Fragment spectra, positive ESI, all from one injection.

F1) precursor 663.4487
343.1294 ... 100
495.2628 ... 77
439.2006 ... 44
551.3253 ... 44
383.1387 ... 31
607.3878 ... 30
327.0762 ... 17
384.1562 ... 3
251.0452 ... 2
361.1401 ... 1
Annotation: Losses from the precursor: C4H8 to 607.3878. Tentative formulas, best first: C42H64O4P+ 0.31. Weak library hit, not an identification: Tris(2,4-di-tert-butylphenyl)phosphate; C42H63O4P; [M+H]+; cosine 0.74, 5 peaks. RT = 7.5 min

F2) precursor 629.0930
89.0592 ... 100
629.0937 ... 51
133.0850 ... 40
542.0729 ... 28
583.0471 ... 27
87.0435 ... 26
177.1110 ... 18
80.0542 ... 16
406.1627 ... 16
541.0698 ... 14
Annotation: Formula: undetermined. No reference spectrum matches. RT = 8.1 min

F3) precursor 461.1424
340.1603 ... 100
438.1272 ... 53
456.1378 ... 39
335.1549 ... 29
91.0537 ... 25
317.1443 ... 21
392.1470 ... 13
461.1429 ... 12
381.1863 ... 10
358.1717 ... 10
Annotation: Losses from the precursor: SO3 to 381.1863. Formula: undetermined. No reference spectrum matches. RT = 8.1 min

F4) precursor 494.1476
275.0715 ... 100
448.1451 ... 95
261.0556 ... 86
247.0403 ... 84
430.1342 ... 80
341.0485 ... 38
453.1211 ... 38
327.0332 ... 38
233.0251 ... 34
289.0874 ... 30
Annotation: Formula: undetermined. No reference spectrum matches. RT = 8.2 min

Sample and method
Instrument: Q Exactive
Run type: blank
Study: Non-targted MS/MS of Seaspray Aerosols amd DOM from BEAST 2018 experiment
Tags: DOM, Seaspray, Aerosol
Accession: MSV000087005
